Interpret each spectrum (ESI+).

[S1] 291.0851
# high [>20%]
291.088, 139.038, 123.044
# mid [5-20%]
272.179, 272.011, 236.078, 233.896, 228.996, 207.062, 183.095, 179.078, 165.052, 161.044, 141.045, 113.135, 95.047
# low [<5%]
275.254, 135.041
Tentatively epicatechin, Oc1cc(O)c2c(c1)OC(c1ccc(O)c(O)c1)C(O)C2 or a related isomer (C15H14O6, [M+H]+). Class: Flavonoids. It comes off at 120 s.
Assigned peaks: 291.088 precursor; 161.044 C6H9O5+; 139.038 C7H7O3+; 123.044 C7H7O2+
Possible structures for C15H14O6 [M+H]+ (probability): epicatechin, Oc1cc(O)c2c(c1)OC(c1ccc(O)c(O)c1)C(O)C2, p=0.22; Oc1cc(C2Oc3cccc(O)c3CC2O)cc(O)c1O, p=0.04; something else, p=0.74

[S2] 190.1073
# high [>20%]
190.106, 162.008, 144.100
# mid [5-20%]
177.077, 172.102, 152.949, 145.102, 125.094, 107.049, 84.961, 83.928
Best ion formula, uncertain: C8H16NO4+. Class: Carboxylic acids and derivatives. It comes off at 121 s.
Assigned peaks: 190.106 precursor; 144.100 C7H14NO2+ (loss of CH2O2); 107.049 C7H7O+ (loss of CH9NO3)

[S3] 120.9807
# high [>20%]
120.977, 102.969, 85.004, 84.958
Reads as inorganic or metal-containing ion. This scan alone may not settle the call. It comes off at 123 s.

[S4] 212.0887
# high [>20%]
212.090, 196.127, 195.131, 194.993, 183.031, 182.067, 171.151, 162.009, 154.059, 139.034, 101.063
Composition C8H15NNaO4+; not identified further. Another ion of the same compound would help confirm this. Much of the strong signal is not assigned to this ion. It comes off at 124 s.

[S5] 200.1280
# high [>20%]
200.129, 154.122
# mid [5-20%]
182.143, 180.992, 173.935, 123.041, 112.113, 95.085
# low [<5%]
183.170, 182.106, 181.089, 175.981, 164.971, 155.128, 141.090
C10H18NO3+; most likely C10H17NO3 as [M+H]+. No structure assigned. Class: Carboxylic acids and derivatives. This scan alone may not settle the call. It comes off at 126 s.
Assigned peaks: 200.129 precursor; 154.122 C9H16NO+ (loss of CH2O2); 141.090 C8H13O2+ (loss of C2H5NO); 112.113 C7H14N+ (loss of C3H4O3); 95.085 C7H11+

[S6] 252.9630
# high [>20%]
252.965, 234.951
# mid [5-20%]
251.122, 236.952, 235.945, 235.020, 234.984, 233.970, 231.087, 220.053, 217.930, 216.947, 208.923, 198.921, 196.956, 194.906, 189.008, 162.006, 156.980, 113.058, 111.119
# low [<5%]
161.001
Reads as inorganic or metal-containing ion. This scan alone may not settle the call. It comes off at 126 s.

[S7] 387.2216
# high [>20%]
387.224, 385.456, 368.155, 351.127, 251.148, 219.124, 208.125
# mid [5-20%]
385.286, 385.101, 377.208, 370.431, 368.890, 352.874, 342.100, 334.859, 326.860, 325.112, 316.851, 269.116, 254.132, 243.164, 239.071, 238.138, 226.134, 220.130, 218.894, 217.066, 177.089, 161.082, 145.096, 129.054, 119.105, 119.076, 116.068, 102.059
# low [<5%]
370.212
Fragments with one fitting formula: 145.096 C6H13N2O2+, 119.105 C6H15O2+. Formula: undetermined. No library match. It comes off at 127 s.

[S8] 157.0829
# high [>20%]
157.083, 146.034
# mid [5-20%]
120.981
Best ion formula, uncertain: C6H14NaO3+. This scan alone may not settle the call. It comes off at 128 s.

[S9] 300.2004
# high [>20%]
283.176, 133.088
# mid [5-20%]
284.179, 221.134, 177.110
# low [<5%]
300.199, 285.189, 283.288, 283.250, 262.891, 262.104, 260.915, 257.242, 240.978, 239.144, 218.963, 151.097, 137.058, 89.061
Best ion formula, uncertain: C12H30NO7+. Another ion of the same compound would help confirm this. It comes off at 128 s.
Assigned peaks: 300.199 precursor; 283.176 C12H27O7+ (loss of NH3); 89.061 C4H9O2+

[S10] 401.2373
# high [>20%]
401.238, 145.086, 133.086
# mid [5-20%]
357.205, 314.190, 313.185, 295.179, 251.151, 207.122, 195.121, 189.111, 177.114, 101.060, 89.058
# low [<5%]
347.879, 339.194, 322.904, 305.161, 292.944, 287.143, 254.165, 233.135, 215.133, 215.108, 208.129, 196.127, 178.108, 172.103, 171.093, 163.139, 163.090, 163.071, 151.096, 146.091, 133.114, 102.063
Best ion formula, uncertain: C17H37O10+. It comes off at 140 s.
Assigned peaks: 401.238 precursor; 313.185 C13H29O8+ (loss of C4H8O2); 305.161 C14H25O7+ (loss of C3H12O3); 251.151 C11H23O6+; 215.108 C14H15O2+; 207.122 C9H19O5+; 195.121 C8H19O5+; 189.111 C9H17O4+; 177.114 C8H17O4+; 151.096 C6H15O4+; 145.086 C7H13O3+; 133.086 C6H13O3+; 101.060 C5H9O2+; 89.058 C4H9O2+
Possible structures for C17H36O10 [M+H]+ (probability): OCCOCCOCCOCC(CO)(COCCO)COCCOCCO, p=0.20; OCCOCCOCC(COCCO)(COCCO)COCCOCCO, p=0.09; something else, p=0.71

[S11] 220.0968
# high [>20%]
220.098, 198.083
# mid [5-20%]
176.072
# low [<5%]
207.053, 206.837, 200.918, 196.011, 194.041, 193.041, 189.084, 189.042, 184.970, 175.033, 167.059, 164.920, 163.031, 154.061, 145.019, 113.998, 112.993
Best ion formula, uncertain: C12H14NO3+. This scan alone may not settle the call. It comes off at 140 s.

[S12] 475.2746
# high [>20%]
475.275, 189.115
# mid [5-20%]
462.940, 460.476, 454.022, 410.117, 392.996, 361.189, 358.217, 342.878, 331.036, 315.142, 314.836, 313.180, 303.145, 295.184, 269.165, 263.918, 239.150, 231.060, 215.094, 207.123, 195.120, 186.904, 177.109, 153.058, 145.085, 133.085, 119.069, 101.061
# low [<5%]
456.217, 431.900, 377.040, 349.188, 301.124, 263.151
Fragments with one fitting formula: 119.069 C5H11O3+, 101.061 C5H9O2+. Formula: undetermined. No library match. It comes off at 146 s.

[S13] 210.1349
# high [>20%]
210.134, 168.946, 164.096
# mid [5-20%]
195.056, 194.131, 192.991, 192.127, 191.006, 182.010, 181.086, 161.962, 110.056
Best ion formula, uncertain: C9H16N5O+. It comes off at 146 s.

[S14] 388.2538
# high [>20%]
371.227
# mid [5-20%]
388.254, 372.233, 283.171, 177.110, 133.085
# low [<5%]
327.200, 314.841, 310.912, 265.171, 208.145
Tentatively Octaethylene glycol, OCCOCCOCCOCCOCCOCCOCCOCCO or a related isomer (C16H34O9, [M+NH4]+). Another ion of the same compound would help confirm this. It comes off at 147 s.
Assigned peaks: 388.254 precursor; 371.227 C16H35O9+ (loss of NH3); 177.110 C8H17O4+; 133.085 C6H13O3+

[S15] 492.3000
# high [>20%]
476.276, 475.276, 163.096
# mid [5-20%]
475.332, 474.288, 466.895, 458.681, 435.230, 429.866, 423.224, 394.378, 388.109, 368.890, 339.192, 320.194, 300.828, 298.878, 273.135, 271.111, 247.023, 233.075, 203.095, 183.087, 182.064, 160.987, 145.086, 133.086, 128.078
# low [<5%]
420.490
Neutral losses: NH3 to 475.276. Candidate ion formulas, none certain: C24H46NO7S+ 0.27. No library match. It comes off at 147 s.

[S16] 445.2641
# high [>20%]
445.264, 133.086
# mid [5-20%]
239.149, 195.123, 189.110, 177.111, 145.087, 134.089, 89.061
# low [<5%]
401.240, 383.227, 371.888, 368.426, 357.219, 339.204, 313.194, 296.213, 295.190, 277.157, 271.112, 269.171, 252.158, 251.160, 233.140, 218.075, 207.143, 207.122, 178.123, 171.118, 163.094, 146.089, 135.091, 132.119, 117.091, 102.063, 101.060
Best ion formula, uncertain: C19H41O11+. It comes off at 148 s.
Assigned peaks: 445.264 precursor; 401.240 C17H37O10+ (loss of C2H4O); 383.227 C17H35O9+ (loss of C2H6O2); 339.204 C15H31O8+; 295.190 C17H27O4+; 239.149 C10H23O6+; 233.140 C11H21O5+; 207.122 C9H19O5+; 195.123 C8H19O5+; 189.110 C9H17O4+; 177.111 C8H17O4+; 171.118 C13H15+; 145.087 C7H13O3+; 133.086 C6H13O3+; 117.091 C6H13O2+; 101.060 C5H9O2+; 89.061 C4H9O2+
Possible structures for C19H40O11 [M+H]+ (probability): OCCOCCOCCOCCOCCOCCOCCOCCOCCOCO, p=0.20; OCCOCCOCCOCC(COCCOCCOCCO)OCCOCCO, p=0.05; COC(O)COCCOCCOCCOCCOCCOCCOCCOCCO, p=0.05; something else, p=0.70

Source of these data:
Source: Homo sapiens
Mass spectrometer: maXis
Clinical group: healthy
Extract: ethanol-water 1:1
Method: C18 reverse phase, ESI positive, maXis
Material: facial skin swab
Dataset: Shiseido skin samples
